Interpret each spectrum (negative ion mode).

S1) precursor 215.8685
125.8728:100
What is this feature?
Reads as inorganic or metal-containing ion. A better scan would help confirm this. Observed at 576 s. CE 20.

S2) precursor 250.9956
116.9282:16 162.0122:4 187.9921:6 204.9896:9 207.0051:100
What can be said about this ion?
Mass differences fit CO2 to 207.0051. Candidate ion formulas, none certain: C10H7N2O2S2-, score 0.59. If C10H7N2O2S2-: peaks explained: 207.0051 C9H7N2S2-, 204.9896 C9H5N2S2-. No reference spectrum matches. Observed at 549 s. CE 20.

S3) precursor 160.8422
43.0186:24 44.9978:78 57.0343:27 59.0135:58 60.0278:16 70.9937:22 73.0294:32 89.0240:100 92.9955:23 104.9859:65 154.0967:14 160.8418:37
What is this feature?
No formula scored well. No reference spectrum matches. Observed at 539 s. CE 35.

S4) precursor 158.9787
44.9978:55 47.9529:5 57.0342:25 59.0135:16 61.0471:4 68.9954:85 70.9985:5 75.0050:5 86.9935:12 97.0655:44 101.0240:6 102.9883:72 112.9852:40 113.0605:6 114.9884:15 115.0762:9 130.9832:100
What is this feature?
Reads as magnesium adduct ion (MgC4H2NO3Na-). Observed at 535 s. CE 20.

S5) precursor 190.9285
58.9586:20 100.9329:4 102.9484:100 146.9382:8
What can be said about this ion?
Reads as inorganic or metal-containing ion. Observed at 567 s. CE 20.

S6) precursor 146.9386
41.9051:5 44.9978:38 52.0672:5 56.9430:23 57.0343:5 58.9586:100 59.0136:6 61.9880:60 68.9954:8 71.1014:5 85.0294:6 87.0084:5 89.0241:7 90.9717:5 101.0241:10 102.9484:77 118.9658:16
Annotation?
Mass differences fit CO2 to 102.9484. No formula scored well. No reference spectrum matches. Observed at 538 s. CE 20.

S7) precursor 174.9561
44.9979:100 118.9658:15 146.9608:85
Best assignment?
Reads as inorganic or metal-containing ion. Observed at 552 s. CE 20.

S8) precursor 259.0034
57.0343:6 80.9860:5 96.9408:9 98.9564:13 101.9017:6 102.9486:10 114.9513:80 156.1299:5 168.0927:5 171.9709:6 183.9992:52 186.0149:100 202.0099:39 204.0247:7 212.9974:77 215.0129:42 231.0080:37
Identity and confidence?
Mass differences fit CO to 231.0080, CO2 to 215.0129, CH2O2 to 212.9974. No formula scored well. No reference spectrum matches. Observed at 548 s. CE 35.

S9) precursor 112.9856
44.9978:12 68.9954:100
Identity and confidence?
Tentatively Trifluoroacetic acid, O=C(O)C(F)(F)F or a related isomer (C2HF3O2, [M-H]-). Observed at 547 s. CE 20.
Ranked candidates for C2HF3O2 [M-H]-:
  Trifluoroacetic acid, O=C(O)C(F)(F)F: 0.49
  other: 0.51
Annotated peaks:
  68.9954: CF3- (loss of CO2)

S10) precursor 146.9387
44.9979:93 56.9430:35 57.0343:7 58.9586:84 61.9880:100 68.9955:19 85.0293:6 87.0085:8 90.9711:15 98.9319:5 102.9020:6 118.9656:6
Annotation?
No formula scored well. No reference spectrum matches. Observed at 554 s. CE 35.

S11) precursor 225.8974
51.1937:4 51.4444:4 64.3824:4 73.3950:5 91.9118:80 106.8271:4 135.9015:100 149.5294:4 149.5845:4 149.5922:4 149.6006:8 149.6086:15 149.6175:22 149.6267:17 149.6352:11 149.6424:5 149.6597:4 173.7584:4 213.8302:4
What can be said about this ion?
Reads as inorganic or metal-containing ion. A better scan would help confirm this. Observed at 543 s. CE 20.

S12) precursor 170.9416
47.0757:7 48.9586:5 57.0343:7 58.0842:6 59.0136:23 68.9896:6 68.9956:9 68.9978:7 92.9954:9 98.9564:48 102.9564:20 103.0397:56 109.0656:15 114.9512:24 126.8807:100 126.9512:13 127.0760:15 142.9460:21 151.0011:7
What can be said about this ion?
Reads as inorganic or metal-containing ion. The spectrum may be mixed. Observed at 571 s. CE 20.

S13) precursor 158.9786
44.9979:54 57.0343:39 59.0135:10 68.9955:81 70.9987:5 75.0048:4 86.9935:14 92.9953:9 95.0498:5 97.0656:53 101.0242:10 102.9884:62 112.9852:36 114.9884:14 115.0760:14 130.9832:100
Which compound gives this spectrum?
Reads as magnesium adduct ion (MgC4H2NO3Na-). Observed at 573 s. CE 20.

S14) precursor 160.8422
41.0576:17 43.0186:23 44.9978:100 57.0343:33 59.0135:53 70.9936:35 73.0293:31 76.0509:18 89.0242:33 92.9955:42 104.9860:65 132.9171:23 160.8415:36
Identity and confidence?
No formula scored well. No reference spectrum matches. Observed at 575 s. CE 35.

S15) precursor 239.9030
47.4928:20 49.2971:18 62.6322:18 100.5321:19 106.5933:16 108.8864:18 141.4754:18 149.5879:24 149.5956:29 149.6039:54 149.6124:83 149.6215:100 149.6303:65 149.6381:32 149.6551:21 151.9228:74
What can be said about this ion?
Reads as iron adduct ion (FeC3H4O7S-). A better scan would help confirm this. Observed at 557 s. CE 20.

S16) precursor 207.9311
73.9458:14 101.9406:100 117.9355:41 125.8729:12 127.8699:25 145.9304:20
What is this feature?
Reads as inorganic or metal-containing ion. Observed at 568 s. CE 20.

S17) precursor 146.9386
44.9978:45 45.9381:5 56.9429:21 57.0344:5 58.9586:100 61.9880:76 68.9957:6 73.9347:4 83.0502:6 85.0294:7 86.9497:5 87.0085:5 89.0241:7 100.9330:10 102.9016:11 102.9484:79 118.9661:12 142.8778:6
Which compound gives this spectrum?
Mass differences fit CO2 to 102.9484, CH2O2 to 100.9330. No formula scored well. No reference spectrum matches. Observed at 574 s. CE 20.

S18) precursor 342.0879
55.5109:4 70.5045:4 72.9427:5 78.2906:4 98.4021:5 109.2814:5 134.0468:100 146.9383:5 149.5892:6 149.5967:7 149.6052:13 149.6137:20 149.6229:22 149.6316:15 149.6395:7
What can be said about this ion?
Tentative composition C12H16N5O5S-. Observed at 560 s. CE 20.
Annotated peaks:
  134.0468: C5H4N5-

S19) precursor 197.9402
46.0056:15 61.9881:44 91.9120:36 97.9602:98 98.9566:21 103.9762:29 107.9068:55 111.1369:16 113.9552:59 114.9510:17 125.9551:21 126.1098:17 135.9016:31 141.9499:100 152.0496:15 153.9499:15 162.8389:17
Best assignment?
Reads as inorganic or metal-containing ion. Observed at 580 s. CE 20.

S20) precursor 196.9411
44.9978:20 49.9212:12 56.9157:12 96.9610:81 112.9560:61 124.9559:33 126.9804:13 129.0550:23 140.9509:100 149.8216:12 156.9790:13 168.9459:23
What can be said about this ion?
Reads as inorganic or metal-containing ion. Observed at 565 s. CE 20.

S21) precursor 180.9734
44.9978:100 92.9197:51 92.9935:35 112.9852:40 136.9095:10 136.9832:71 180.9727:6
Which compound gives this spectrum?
Reads as inorganic or metal-containing ion. Observed at 537 s. CE 20.

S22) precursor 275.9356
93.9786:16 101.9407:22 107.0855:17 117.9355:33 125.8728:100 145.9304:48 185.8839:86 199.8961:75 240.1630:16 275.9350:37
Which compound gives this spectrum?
Reads as inorganic or metal-containing ion. Observed at 552 s. CE 20.

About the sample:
Sample origin: Homo sapiens
Mass spectrometer: Thermo Orbitrap Fusion Lumos Tribrid
Preparation in this study: Metabolomics by HILIC and reversed-phase LC-MS on Orbitrap Fusion Lumos, positive and negative ionization modes.
Method: reversed-phase negative mode
Material: CAR-T cells
Treatment: untreated control
Health: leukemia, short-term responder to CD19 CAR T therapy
Sample metadata: outcome: Short term responders
Title: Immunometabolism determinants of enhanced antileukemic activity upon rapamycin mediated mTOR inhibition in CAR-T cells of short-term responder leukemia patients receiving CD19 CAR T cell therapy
